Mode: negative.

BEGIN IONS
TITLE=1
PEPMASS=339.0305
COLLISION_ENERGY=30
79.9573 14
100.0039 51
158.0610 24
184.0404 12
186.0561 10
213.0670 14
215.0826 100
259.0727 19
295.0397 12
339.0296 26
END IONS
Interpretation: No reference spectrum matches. Tentative formulas, best first: C13H11N2O7S- 0.45. Precursor loses CO2 to 295.0397, SO3 to 259.0727. Small ions: 100.0039 C3H2NO3-.

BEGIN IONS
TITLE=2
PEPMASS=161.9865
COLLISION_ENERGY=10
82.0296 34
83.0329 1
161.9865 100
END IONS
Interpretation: [M-H]- of C4H5NO4S; a weak lead is Acesulfame, CC1=CC(=O)NS(=O)(=O)O1 or something close to it.
Ranked candidates for C4H5NO4S [M-H]-: Acesulfame, CC1=CC(=O)NS(=O)(=O)O1: 0.22; none of these: 0.78
Peak assignments: 82.0296 C4H4NO- loss of SO3; 161.9865 precursor

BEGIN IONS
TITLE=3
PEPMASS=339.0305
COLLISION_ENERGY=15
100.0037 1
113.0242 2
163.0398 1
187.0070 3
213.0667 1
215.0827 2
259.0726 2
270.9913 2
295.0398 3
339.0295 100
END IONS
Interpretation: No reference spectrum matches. Tentative formulas, best first: C13H11N2O7S- 0.68. The first would be C13H12N2O7S as [M-H]-. Assuming C13H11N2O7S-: main product ions: 295.0398 C12H11N2O5S-, 270.9913 C10H7O7S-, 259.0726 C13H11N2O4-, 215.0827 C12H11N2O2-, 213.0667 C12H9N2O2-, 187.0070 C7H7O4S-, 163.0398 C9H7O3-, 113.0242 C5H5O3-, 100.0037 C3H2NO3-. Precursor loses CO2 to 295.0398, SO3 to 259.0726.

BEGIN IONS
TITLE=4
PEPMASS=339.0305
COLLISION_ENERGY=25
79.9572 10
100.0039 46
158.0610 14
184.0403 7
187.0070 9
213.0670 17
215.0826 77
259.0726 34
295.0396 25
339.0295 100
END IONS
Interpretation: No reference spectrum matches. Tentative formulas, best first: C13H11N2O7S- 0.45. Precursor loses CO2 to 295.0396, SO3 to 259.0726. Small ions: 100.0039 C3H2NO3-.

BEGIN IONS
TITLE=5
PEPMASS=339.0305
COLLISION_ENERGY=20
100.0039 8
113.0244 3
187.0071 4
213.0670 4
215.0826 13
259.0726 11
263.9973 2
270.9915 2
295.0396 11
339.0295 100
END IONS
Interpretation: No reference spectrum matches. Tentative formulas, best first: C13H11N2O7S- 0.47. Precursor loses CO2 to 295.0396, C2H5NO2 to 263.9973, SO3 to 259.0726. Small ions: 113.0244 C5H5O3-, 100.0039 C3H2NO3-. Possible markers: 113.0244 (hexuronic acid or hexose fragment).

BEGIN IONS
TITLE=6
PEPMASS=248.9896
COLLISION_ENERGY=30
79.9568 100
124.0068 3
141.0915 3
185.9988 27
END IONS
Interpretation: Tentative composition C8H9O5S2-.
Peak assignments: 185.9988 C7H6O4S-•

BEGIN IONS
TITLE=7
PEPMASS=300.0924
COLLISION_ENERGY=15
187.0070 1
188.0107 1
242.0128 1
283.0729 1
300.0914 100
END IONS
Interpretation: C13H18NO5S-; most likely C13H19NO5S as [M-H]-. No structure assigned. This scan alone may not settle the call.
Peak assignments: 187.0070 C7H7O4S- loss of C6H11NO; 242.0128 C9H8NO5S- loss of C4H10; 300.0914 precursor

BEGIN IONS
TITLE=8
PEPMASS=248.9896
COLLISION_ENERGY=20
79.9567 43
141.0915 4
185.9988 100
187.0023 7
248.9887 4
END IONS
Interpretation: Tentative composition C8H9O5S2-.
Peak assignments: 185.9988 C7H6O4S-•; 248.9887 precursor

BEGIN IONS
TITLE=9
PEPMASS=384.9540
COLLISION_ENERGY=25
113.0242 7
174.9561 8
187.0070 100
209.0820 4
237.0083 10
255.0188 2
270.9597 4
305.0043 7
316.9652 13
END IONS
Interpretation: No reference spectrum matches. Tentative formulas, best first: C10H9O12S2- 0.33. Small ions: 113.0242 C5H5O3-.

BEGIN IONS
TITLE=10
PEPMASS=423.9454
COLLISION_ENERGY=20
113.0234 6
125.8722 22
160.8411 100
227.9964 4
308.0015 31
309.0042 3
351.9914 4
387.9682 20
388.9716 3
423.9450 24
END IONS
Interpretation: Likely inorganic or metal-containing ion. This scan alone may not settle the call.

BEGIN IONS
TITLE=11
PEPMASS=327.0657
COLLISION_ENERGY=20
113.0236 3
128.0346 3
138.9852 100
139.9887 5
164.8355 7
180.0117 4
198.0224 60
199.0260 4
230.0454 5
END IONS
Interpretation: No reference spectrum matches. Tentative formulas, best first: C13H15N2O6S- 0.54. The first would be C13H16N2O6S as [M-H]-. Assuming C13H15N2O6S-: peaks explained: 230.0454 C12H8NO4-, 198.0224 C8H8NO3S-, 180.0117 C8H6NO2S-. Precursor loses C5H7NO3 to 198.0224.

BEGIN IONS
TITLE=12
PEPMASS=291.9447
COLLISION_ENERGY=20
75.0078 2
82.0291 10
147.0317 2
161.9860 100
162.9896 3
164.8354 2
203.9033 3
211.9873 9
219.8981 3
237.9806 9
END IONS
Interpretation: Likely inorganic or metal-containing ion.

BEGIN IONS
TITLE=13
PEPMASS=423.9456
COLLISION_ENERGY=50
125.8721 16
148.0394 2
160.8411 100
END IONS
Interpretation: Likely inorganic or metal-containing ion. This scan alone may not settle the call.

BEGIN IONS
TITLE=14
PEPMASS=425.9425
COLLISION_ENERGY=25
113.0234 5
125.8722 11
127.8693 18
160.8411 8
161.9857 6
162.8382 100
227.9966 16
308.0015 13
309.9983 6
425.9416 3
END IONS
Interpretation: Likely inorganic or metal-containing ion.

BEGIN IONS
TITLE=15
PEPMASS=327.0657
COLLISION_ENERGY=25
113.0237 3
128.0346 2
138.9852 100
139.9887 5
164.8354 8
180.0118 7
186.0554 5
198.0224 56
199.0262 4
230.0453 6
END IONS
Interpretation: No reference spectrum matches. Tentative formulas, best first: C13H15N2O6S- 0.54. The first would be C13H16N2O6S as [M-H]-. Assuming C13H15N2O6S-: main product ions: 230.0453 C12H8NO4-, 198.0224 C8H8NO3S-, 186.0554 C11H8NO2-, 180.0118 C8H6NO2S-. Precursor loses C5H7NO3 to 198.0224.

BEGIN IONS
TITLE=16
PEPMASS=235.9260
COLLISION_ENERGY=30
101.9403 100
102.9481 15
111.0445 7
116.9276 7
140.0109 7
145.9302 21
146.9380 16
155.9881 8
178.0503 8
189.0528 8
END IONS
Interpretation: Likely inorganic or metal-containing ion.

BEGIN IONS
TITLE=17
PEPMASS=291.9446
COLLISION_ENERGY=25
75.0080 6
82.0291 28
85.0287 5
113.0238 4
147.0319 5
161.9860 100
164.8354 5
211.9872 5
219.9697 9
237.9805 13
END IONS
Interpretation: Likely inorganic or metal-containing ion.

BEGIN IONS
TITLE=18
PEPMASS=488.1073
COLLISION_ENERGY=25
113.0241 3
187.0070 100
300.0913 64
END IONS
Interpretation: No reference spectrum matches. Tentative formulas, best first: C20H26NO9S2- 0.20; C16H26NO14S- 0.14.

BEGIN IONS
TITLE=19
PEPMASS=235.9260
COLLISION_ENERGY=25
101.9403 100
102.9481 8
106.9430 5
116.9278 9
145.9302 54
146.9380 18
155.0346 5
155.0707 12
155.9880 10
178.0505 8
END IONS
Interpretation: Likely inorganic or metal-containing ion.

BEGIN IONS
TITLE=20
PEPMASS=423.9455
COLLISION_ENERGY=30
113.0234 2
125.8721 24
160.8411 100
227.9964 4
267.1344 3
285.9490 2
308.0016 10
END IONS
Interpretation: Likely inorganic or metal-containing ion. This scan alone may not settle the call.

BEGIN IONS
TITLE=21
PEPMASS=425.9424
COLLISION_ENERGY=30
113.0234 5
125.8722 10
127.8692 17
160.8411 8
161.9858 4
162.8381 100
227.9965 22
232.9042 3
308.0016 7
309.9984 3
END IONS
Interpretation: Likely inorganic or metal-containing ion.

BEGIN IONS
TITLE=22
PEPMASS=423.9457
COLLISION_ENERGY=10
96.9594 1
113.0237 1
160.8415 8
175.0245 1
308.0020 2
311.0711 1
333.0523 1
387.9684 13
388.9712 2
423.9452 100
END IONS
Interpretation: Likely inorganic or metal-containing ion.

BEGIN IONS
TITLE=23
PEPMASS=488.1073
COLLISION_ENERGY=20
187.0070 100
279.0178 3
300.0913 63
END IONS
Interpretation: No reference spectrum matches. Tentative formulas, best first: C16H26NO14S- 0.48; C20H26NO9S2- 0.08.

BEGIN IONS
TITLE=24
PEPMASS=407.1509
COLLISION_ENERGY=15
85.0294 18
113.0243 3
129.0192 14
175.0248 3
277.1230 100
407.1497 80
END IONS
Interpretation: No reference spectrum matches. Tentative formulas, best first: C24H23O6- 0.70; C16H27N2O8S- 0.24. The first would be C24H24O6 as [M-H]-. Assuming C24H23O6-: assigned ions: 277.1230 C19H17O2-, 129.0192 C5H5O4-, 85.0294 C4H5O2-.

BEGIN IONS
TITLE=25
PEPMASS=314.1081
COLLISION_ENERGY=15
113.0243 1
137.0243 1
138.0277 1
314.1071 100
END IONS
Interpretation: C14H20NO5S-; most likely C14H21NO5S as [M-H]-. No structure assigned. Likely class: Organic sulfuric acids and derivatives. This scan alone may not settle the call.
Ranked candidates for C14H21NO5S [M-H]-: CNCC1CCCCC1(O)c1cccc(OS(=O)(=O)O)c1: 0.40; none of these: 0.60
Peak assignments: 113.0243 C5H5O3-; 137.0243 C7H5O3- loss of C7H15NO2S; 314.1071 precursor

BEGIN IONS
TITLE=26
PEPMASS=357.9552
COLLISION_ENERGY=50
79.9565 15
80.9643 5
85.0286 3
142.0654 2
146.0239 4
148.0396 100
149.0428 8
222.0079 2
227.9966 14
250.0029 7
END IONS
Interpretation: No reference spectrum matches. Tentative formulas, best first: C8H8NO11S2- 0.10.

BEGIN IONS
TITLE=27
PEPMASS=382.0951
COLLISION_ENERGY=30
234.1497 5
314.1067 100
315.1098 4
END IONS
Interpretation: C15H21NNaO7S-; most likely C14H21NO5S as [M-H+HCOONa]-. No structure assigned. Likely class: Organic sulfuric acids and derivatives. Another ion of the same compound would help confirm this.
Peak assignments: 234.1497 C14H20NO2- loss of CHNaO5S

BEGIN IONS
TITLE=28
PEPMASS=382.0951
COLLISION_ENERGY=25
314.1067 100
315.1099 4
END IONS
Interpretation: C15H21NNaO7S-; most likely C14H21NO5S as [M-H+HCOONa]-. No structure assigned. Likely class: Organic sulfuric acids and derivatives. Another ion of the same compound would help confirm this.

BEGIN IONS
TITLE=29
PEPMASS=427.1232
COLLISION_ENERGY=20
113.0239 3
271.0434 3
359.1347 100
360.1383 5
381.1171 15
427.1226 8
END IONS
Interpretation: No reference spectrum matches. Tentative formulas, best first: C23H23O6S- 0.66. Precursor loses CH2O2 to 381.1171.

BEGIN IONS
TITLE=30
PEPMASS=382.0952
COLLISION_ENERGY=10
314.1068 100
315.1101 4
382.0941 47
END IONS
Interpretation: C15H21NNaO7S-; most likely C14H21NO5S as [M-H+HCOONa]-. No structure assigned. Another ion of the same compound would help confirm this.

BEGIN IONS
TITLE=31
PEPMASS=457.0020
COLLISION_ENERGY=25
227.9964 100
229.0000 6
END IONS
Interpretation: Possibly a dimer of the ion at 227.9964. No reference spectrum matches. Tentative formulas, best first: C16H13N2O10S2- 0.62. The first would be C16H14N2O10S2 as [M-H]-.

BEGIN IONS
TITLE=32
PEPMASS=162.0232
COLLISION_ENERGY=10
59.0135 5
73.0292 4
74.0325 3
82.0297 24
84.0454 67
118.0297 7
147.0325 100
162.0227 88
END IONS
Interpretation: C5H8NO3S-; most likely C5H9NO3S as [M-H]-. No structure assigned.

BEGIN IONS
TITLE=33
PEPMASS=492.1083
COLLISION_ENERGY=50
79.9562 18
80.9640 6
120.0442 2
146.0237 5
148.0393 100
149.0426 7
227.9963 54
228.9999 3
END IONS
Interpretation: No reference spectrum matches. Tentative formulas, best first: C21H22N3O9S- 0.09.

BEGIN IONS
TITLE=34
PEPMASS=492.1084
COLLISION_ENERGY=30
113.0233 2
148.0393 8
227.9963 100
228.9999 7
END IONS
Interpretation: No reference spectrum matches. Tentative formulas, best first: C21H22N3O9S- 0.12.

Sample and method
Organism listed for the study: Homo sapiens
Data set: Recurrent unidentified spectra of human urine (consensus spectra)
